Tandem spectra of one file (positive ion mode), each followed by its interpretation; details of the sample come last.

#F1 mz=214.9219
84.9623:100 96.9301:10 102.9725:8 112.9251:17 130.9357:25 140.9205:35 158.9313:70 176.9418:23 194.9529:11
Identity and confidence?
Likely inorganic or metal-containing ion. Confidence 0.80. It comes off at 0.2 min.

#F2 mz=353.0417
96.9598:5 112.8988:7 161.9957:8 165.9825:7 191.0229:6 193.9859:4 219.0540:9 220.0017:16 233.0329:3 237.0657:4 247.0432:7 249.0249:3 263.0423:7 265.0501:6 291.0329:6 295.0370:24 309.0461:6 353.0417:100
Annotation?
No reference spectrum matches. Tentative formulas, best first: C12H14N2NaO7S+, score 0.09. It comes off at 0.2 min.

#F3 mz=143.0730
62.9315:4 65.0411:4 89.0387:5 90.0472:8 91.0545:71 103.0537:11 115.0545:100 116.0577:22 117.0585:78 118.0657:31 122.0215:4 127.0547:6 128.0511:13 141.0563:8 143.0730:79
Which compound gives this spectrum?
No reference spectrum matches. No confident formula. By mass alone: 127.0547 C10H7+, 115.0545 C9H7+, 89.0387 C7H5+. It comes off at 1.0 min.

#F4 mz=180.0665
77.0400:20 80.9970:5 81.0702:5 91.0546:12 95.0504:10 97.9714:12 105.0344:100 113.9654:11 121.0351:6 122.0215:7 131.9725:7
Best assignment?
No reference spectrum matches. No confident formula. Mass differences fit C2H5NO2 to 105.0344. By mass alone: 91.0546 C7H7+, 81.0702 C6H9+. It comes off at 1.6 min.

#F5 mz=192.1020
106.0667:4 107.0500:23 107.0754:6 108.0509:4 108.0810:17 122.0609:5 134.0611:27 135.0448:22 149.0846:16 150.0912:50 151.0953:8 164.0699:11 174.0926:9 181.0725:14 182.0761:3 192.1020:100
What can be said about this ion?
Tentative composition C11H14NO2+. This spectrum alone may not be enough to confirm it. Confidence 0.84. It comes off at 2.8 min.

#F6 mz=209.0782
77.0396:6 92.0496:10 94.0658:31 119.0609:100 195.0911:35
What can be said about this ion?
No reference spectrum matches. No confident formula. By mass alone: 92.0496 C6H6N+. It comes off at 3.3 min.

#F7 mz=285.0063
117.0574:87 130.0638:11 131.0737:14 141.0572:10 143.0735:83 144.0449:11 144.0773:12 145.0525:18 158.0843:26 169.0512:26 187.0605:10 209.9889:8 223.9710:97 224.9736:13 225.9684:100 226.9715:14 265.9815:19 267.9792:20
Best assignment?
Likely metal adduct ion. Confidence 0.60. It comes off at 3.4 min.

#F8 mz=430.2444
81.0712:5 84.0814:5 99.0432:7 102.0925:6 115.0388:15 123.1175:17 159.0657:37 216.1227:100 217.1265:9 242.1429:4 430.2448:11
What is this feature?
[M+H]+ of C21H35NO8, probably COC(=O)CCC(=O)OCCN1C(C)(C)CC(OC(=O)CCC(=O)OC)CC1(C)C. Likely class: Carboxylic acids and derivatives. Confidence 0.78. It comes off at 3.9 min.
Ranked candidates for C21H35NO8 [M+H]+: COC(=O)CCC(=O)OCCN1C(C)(C)CC(OC(=O)CCC(=O)OC)CC1(C)C (0.78) | other (0.22)

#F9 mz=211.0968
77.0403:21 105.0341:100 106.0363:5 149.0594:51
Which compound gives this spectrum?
[M+H]+ of C11H14O4, probably 2-(2-Hydroxyethoxy)ethyl benzoate, O=C(OCCOCCO)c1ccccc1. Likely class: Benzene and substituted derivatives. Confidence 0.73. It comes off at 4.2 min.
Ranked candidates for C11H14O4 [M+H]+: 2-(2-Hydroxyethoxy)ethyl benzoate, O=C(OCCOCCO)c1ccccc1 (0.73) | other (0.27)

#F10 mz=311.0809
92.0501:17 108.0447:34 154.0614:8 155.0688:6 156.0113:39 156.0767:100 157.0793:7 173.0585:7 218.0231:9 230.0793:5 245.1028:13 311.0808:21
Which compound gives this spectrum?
[M+H]+ of C12H14N4O4S, probably Sulfadimethoxine, COc1cc(NS(=O)(=O)c2ccc(N)cc2)nc(OC)n1. Likely class: Benzene and substituted derivatives. Confidence 0.79. It comes off at 4.4 min.
Ranked candidates for C12H14N4O4S [M+H]+: Sulfadimethoxine, COc1cc(NS(=O)(=O)c2ccc(N)cc2)nc(OC)n1 (0.79) | sulphamoprine, COc1cc(OC)nc(NS(=O)(=O)c2ccc(N)cc2)n1 (0.09) | Sulfadoxine, COc1ncnc(NS(=O)(=O)c2ccc(N)cc2)c1OC (0.05) | other (0.07)

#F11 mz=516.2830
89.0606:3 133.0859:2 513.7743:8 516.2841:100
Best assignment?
Tentative composition C22H46NO10S+. This scan alone may not settle the call. It comes off at 4.4 min.

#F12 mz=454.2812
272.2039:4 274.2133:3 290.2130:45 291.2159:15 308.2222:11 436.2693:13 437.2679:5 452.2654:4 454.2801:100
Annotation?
Likely formula C24H39NO7 ([M+H]+, ion C24H40NO7+). It comes off at 4.5 min.

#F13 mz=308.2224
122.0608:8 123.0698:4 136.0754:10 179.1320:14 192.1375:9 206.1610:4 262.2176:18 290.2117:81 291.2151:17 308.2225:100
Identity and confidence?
Likely formula C18H29NO3 ([M+H]+, ion C18H30NO3+). This scan alone may not settle the call. Confidence 0.92. It comes off at 4.7 min.
Ranked candidates for C18H29NO3 [M+H]+: 1-hydroxy-12-(5-hydroxy-6-methylpyridin-2-yl)dodecan-6-one, Cc1nc(CCCCCCC(=O)CCCCCO)ccc1O (0.05) | 12-(4-hydroxyanilino)dodecanoic acid, O=C(O)CCCCCCCCCCCNc1ccc(O)cc1 (0.03) | O=C(O)CC1(CN2CC3(CCCCC3)CC2=O)CCCCC1 (0.03) | other (0.89)

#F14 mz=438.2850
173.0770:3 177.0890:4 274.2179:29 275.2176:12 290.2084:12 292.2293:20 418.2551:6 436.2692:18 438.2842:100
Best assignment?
Tentative composition C24H40NO6+. This scan alone may not settle the call. It comes off at 4.8 min.

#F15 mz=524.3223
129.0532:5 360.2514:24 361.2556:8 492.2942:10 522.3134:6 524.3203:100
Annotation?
Ion formula C28H46NO8+; adduct and structure open. It comes off at 4.9 min.

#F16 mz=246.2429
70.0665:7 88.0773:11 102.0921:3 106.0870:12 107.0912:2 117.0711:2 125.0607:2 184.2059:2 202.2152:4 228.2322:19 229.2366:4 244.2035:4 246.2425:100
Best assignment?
Ion formula C14H32NO2+; adduct and structure open. This scan alone may not settle the call. It comes off at 5.0 min.

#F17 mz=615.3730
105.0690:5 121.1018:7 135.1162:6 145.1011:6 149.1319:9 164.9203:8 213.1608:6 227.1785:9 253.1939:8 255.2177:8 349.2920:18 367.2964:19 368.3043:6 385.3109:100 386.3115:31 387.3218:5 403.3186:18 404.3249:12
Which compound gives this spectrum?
Likely formula C32H54O11 ([M+H]+, ion C32H55O11+). Likely class: Steroids and steroid derivatives. This scan alone may not settle the call. Confidence 0.87. It comes off at 5.2 min.

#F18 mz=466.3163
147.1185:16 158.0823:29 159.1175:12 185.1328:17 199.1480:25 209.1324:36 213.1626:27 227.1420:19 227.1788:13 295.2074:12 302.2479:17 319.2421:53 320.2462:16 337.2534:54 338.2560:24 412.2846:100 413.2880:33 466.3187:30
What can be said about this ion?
[M+H]+ of C26H43NO6, probably glycocholic acid, CC(CCC(=O)NCC(=O)O)C1CCC2C3C(O)CC4CC(O)CCC4(C)C3CC(O)C12C. Likely class: Steroids and steroid derivatives. Confidence 0.87. It comes off at 5.3 min.
Ranked candidates for C26H43NO6 [M+H]+: glycocholic acid, CC(CCC(=O)NCC(=O)O)C1CCC2C3C(O)CC4CC(O)CCC4(C)C3CC(O)C12C (0.87) | other (0.13)

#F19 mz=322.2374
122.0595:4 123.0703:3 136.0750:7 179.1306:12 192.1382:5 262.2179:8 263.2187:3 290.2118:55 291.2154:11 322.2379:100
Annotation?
[M+H]+ of C19H31NO3; a weak lead is methyl 12-(5-hydroxy-6-methyl-2-pyridinyl)dodecanoate, COC(=O)CCCCCCCCCCCc1ccc(O)c(C)n1 or something close to it. Confidence 0.50. It comes off at 5.3 min.
Ranked candidates for C19H31NO3 [M+H]+: methyl 12-(5-hydroxy-6-methyl-2-pyridinyl)dodecanoate, COC(=O)CCCCCCCCCCCc1ccc(O)c(C)n1 (0.27) | other (0.73)

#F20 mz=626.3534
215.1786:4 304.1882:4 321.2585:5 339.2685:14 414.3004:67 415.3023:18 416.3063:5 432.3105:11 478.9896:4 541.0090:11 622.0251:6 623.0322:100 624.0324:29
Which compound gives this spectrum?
Likely formula C32H51NO11 ([M+H]+, ion C32H52NO11+). Much of the strong signal is not assigned to this ion. It comes off at 5.3 min.

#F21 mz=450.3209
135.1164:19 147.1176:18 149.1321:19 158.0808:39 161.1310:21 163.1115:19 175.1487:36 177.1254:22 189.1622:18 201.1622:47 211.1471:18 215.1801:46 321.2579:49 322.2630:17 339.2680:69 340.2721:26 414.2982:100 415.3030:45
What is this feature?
Ion formula C26H44NO5+; adduct and structure open. Likely class: Steroids and steroid derivatives. Confidence 1.00. It comes off at 5.8 min.

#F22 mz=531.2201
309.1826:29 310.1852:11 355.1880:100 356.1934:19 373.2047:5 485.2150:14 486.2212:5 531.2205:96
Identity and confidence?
Likely formula C26H36O10 ([M+Na]+, ion C26H36NaO10+). Confidence 0.90. It comes off at 6.0 min.

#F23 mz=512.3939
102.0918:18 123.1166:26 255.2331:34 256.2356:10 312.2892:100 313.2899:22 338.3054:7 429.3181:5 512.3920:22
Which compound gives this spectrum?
Likely formula C29H53NO6 ([M+H]+, ion C29H54NO6+). It comes off at 7.3 min.

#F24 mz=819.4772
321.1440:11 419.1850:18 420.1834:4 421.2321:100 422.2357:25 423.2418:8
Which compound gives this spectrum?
Tentative composition C36H78NaO14P2+. Confidence 0.82. It comes off at 7.3 min.

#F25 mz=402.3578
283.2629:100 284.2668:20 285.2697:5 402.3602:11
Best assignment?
Likely 2-hexadecanoyloxyethyl-bis(2-hydroxyethyl)-methylazanium, CCCCCCCCCCCCCCCC(=O)OCC[N+](C)(CCO)CCO or a close isomer (C23H48NO4, [M]+). Confidence 0.70. It comes off at 7.4 min.
Ranked candidates: 2-hexadecanoyloxyethyl-bis(2-hydroxyethyl)-methylazanium, CCCCCCCCCCCCCCCC(=O)OCC[N+](C)(CCO)CCO as [M]+ (0.70) | 2-[2-[2-(methylamino)ethoxy]ethoxy]ethyl hexadecanoate, CCCCCCCCCCCCCCCC(=O)OCCOCCOCCNC as [M+H]+ (0.03) | other (0.27)

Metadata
Organism or sample type: Homo sapiens
MS platform: maXis
Preparation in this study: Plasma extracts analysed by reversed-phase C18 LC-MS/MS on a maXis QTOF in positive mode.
Material: blood plasma
Method: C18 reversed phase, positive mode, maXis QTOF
Data set: ONR - Human-Plasma - QTOF
MassIVE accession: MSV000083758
